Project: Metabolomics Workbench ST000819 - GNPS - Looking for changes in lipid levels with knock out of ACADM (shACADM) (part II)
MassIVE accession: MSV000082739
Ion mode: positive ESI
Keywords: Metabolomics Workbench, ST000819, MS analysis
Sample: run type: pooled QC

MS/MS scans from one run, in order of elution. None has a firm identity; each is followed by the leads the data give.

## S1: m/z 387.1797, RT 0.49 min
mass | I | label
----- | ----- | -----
105.071 | 86 | C8H9+
119.050 | 3 | 
121.066 | 13 | C8H9O+
147.066 | 3 | 
267.123 | 6 | C14H19O5+ (C8H8O lost)
281.100 | 3 | 
387.179 | 100 | C22H27O6+ precursor
Assignment: Ion C22H27O6+, likely [M+H]+ of C22H26O6; structure open. Estimated probability 0.90.
Ranked candidates for C22H26O6 [M+H]+: Cc1ccc(C2OC3COC(c4ccc(C)cc4)OC3C(C(O)CO)O2)cc1 51% | Cc1ccc(C2OCC(C3OC(c4ccc(C)cc4)OC3C(O)CO)O2)cc1 5% | Cc1ccc(C2OCC(C(O)C(O)C3COC(c4ccc(C)cc4)O3)O2)cc1 4% | something else 40%

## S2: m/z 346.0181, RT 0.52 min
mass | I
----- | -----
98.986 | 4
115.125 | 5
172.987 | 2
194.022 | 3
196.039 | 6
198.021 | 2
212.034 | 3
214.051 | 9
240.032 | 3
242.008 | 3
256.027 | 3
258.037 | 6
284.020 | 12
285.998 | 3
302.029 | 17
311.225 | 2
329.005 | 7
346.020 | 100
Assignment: Reads as metal adduct ion. Estimated probability 0.65.

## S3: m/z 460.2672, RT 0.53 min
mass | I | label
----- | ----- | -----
119.086 | 37 | C9H11+
135.081 | 11 | C9H11O+
281.139 | 7 | C15H21O5+ (C11H17NO lost)
415.212 | 54 | C24H31O6+ (C2H7N lost)
460.269 | 100 | C26H38NO6+ precursor
Assignment: Ion formula probably C26H38NO6+. Estimated probability 0.59.

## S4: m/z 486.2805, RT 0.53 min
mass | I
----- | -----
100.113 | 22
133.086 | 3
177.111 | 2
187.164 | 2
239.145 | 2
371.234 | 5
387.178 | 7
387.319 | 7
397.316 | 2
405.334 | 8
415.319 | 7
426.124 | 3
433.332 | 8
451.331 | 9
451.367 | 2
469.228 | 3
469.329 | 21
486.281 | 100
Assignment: Unknown.

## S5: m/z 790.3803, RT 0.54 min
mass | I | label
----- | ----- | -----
105.071 | 5 | C8H9+
267.125 | 8 | C14H19O5+
387.181 | 100 | C22H27O6+
404.206 | 66 | C22H30NO6+
415.214 | 8 | 
432.239 | 7 | C24H34NO6+
453.167 | 20 | C29H25O5+
454.170 | 13 | C21H28NO10+
790.383 | 41 | C44H56NO12+ precursor
Assignment: Ion formula probably C44H56NO12+. This ion alone may not settle the call. Estimated probability 0.54.

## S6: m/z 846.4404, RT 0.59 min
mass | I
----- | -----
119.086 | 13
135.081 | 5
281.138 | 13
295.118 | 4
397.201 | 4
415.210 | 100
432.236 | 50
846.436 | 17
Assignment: Fragments with one fitting formula: 135.081 C9H11O+, 119.086 C9H11+.

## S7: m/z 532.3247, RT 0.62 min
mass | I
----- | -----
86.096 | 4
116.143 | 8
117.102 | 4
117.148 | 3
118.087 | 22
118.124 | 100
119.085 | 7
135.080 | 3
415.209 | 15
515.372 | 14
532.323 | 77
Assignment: Fragments with one fitting formula: 119.085 C9H11+, 118.087 C5H12NO2+, 116.143 C7H18N+.

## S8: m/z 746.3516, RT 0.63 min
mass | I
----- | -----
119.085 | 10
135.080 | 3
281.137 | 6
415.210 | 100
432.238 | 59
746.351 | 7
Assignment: Tentative formulas, best first: C42H52NO11+ (97% of fragment height). Fragments with one fitting formula: 119.085 C9H11+.

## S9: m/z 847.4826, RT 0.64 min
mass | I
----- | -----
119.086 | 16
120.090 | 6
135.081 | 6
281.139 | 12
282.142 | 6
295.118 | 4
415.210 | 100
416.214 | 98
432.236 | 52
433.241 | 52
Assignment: Fragments with one fitting formula: 135.081 C9H11O+, 119.086 C9H11+.

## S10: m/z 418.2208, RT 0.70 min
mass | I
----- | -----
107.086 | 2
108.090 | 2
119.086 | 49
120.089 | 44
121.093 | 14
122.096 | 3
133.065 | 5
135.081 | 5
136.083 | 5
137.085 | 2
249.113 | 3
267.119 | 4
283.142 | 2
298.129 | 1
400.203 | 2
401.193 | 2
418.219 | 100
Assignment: Fragments with one fitting formula: 119.086 C9H11+.

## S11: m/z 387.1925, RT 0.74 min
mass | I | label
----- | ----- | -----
175.016 | 34 | 
231.078 | 6 | C12H11N2O3+ (C9H16O2 lost)
275.068 | 10 | C13H11N2O5+ (C8H16 lost)
313.121 | 4 | 
314.123 | 12 | 
331.130 | 97 | C17H19N2O5+ (C4H8 lost)
370.186 | 19 | 
387.193 | 100 | C21H27N2O5+ precursor
Assignment: Ion formula probably C21H27N2O5+. A better scan would help confirm this. Estimated probability 0.58.

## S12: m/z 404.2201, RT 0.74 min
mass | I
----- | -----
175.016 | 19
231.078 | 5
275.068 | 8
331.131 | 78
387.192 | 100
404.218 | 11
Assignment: Reads as metal adduct ion. Estimated probability 0.57.

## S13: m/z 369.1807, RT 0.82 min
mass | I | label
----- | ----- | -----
83.052 | 11 | 
133.066 | 3 | 
173.097 | 7 | C12H13O+ (C9H12N2O3 lost)
175.016 | 7 | 
219.102 | 4 | 
227.047 | 5 | C12H7N2O3+ (C9H18O lost)
257.057 | 12 | C13H9N2O4+ (C8H16 lost)
313.120 | 100 | C17H17N2O4+ (C4H8 lost)
369.183 | 83 | C21H25N2O4+ precursor
Assignment: Ion formula probably C21H25N2O4+. Estimated probability 0.73.

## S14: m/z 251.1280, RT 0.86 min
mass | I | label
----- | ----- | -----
93.075 | 3 | 
105.069 | 11 | 
133.065 | 100 | C9H9O+ (C5H10O3 lost)
149.024 | 27 | C8H5O3+ (C6H14O lost)
149.060 | 4 | C9H9O2+ (C5H10O2 lost)
151.077 | 3 | 
177.051 | 6 | 
205.124 | 5 | 
233.190 | 4 | 
251.128 | 30 | C14H19O4+ precursor
Assignment: Ion formula probably C14H19O4+. The call may need more than this one scan. Estimated probability 0.52.

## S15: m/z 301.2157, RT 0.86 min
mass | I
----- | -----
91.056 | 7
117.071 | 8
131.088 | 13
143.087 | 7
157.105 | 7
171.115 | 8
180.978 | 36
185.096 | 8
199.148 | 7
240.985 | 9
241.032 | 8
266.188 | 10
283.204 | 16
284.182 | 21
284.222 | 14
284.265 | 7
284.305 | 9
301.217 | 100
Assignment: Ion formula probably C20H29O2+.

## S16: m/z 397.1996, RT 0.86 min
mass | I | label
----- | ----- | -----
107.089 | 3 | 
119.086 | 83 | C9H11+
133.065 | 10 | C9H9O+
135.082 | 9 | C9H11O+
199.114 | 3 | 
207.101 | 7 | C12H15O3+ (C12H14O2 lost)
263.130 | 10 | 
337.202 | 5 | 
397.201 | 100 | C24H29O5+ precursor
Assignment: Composition C24H29O5+; not identified further. Estimated probability 0.94.
Ranked candidates for C24H30O6 [M+H-H2O]+: Dimethyldibenzylidene sorbitol, Cc1ccc(C2OC3COC(c4ccc(C)c(C)c4)OC3C(C(O)CO)O2)cc1C 21% | Cc1ccc(C)c(C2OC3COC(c4cc(C)ccc4C)OC3C(C(O)CO)O2)c1 4% | something else 75%

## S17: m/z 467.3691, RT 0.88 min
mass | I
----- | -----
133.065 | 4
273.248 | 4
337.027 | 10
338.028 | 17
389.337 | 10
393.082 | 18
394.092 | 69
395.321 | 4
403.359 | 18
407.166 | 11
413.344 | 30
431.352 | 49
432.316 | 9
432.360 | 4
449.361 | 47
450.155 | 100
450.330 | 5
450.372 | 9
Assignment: Mass differences fit H2O to 449.361, 2 H2O to 431.352.

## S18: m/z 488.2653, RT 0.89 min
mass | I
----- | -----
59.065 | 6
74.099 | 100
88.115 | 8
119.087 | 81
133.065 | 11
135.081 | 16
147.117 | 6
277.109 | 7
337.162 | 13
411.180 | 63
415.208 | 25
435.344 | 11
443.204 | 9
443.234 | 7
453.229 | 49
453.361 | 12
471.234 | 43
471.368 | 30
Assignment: Mass differences fit H2O + NH3 to 453.229. Fragments with one fitting formula: 147.117 C11H15+, 135.081 C9H11O+, 119.087 C9H11+.

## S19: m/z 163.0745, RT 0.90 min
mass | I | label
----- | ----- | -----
51.029 | 7 | 
77.041 | 52 | 
91.060 | 3 | 
105.034 | 91 | C7H5O+ (C3H6O lost)
163.076 | 100 | C10H11O2+ precursor
Assignment: Ion formula probably C10H11O2+. The call may need more than this one scan. Estimated probability 0.71.
Ranked candidates for C10H10O2 [M+H]+: Allyl benzoate, C=CCOC(=O)c1ccccc1 20% | Benzoylacetone, CC(=O)CC(=O)c1ccccc1 4% | cyclopropyl benzoate, O=C(OC1CC1)c1ccccc1 3% | something else 73%

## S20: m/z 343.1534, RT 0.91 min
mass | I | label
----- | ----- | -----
105.034 | 19 | C7H5O+
163.075 | 100 | C10H11O2+ (C10H12O3 lost)
Assignment: Tentatively Di(propylene glycol) dibenzoate, CC(COCC(C)OC(=O)c1ccccc1)OC(=O)c1ccccc1 (C20H22O5, [M+H]+). Class: Benzene and substituted derivatives. Estimated probability 0.69.
Ranked candidates for C20H22O5 [M+H]+: Di(propylene glycol) dibenzoate, CC(COCC(C)OC(=O)c1ccccc1)OC(=O)c1ccccc1 69% | 2-(2-benzoyloxypropoxy)propyl benzoate, CC(COC(=O)c1ccccc1)OCC(C)OC(=O)c1ccccc1 9% | 3-(3-benzoyloxypropoxy)propyl benzoate, O=C(OCCCOCCCOC(=O)c1ccccc1)c1ccccc1 8% | 2-(1-benzoyloxypropan-2-yloxy)propyl benzoate, CC(COC(=O)c1ccccc1)OC(C)COC(=O)c1ccccc1 8% | something else 6%

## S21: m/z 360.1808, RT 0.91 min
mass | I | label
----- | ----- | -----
105.035 | 17 | C7H5O+
163.075 | 100 | C10H11O2+ (C10H15NO3 lost)
343.155 | 20 | C20H23O5+ (NH3 lost)
360.182 | 7 | C20H26NO5+ precursor
Assignment: Tentatively Di(propylene glycol) dibenzoate, CC(COCC(C)OC(=O)c1ccccc1)OC(=O)c1ccccc1 or a related isomer (C20H22O5, [M+NH4]+). Estimated probability 0.58.
Ranked candidates for C20H22O5 [M+NH4]+: Di(propylene glycol) dibenzoate, CC(COCC(C)OC(=O)c1ccccc1)OC(=O)c1ccccc1 40% | 3-(3-benzoyloxypropoxy)propyl benzoate, O=C(OCCCOCCCOC(=O)c1ccccc1)c1ccccc1 8% | 2-(2-benzoyloxypropoxy)propyl benzoate, CC(COC(=O)c1ccccc1)OCC(C)OC(=O)c1ccccc1 4% | 2-(1-benzoyloxypropan-2-yloxy)propyl benzoate, CC(COC(=O)c1ccccc1)OC(C)COC(=O)c1ccccc1 3% | something else 45%

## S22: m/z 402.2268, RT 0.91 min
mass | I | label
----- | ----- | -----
133.065 | 100 | C9H9O+
235.133 | 4 | C14H19O3+ (C9H13NO2 lost)
251.128 | 73 | C14H19O4+ (C9H13NO lost)
367.189 | 3 | 
385.202 | 27 | C23H29O5+ (NH3 lost)
402.225 | 14 | C23H32NO5+ precursor
Assignment: Ion formula probably C23H32NO5+. Estimated probability 0.67.

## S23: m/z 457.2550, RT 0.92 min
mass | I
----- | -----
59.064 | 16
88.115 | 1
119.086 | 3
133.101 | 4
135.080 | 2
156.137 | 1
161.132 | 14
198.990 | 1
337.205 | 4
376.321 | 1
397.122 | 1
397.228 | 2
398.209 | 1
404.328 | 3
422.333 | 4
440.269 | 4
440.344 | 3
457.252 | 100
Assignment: Fragments with one fitting formula: 161.132 C12H17+, 133.101 C10H13+, 119.086 C9H11+.

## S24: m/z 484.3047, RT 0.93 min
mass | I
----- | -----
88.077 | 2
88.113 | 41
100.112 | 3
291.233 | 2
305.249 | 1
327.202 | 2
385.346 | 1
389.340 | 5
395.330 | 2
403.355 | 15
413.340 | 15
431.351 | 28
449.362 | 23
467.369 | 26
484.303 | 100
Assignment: Fragments with one fitting formula: 100.112 C6H14N+, 88.113 C5H14N+.

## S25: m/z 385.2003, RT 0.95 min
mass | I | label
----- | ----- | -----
133.065 | 100 | C9H9O+
235.132 | 4 | C14H19O3+ (C9H10O2 lost)
251.128 | 52 | C14H19O4+ (C9H10O lost)
367.192 | 3 | 
368.291 | 3 | 
385.201 | 15 | C23H29O5+ precursor
Assignment: Ion C23H29O5+, likely [M+H]+ of C23H28O5; structure open. Estimated probability 0.86.
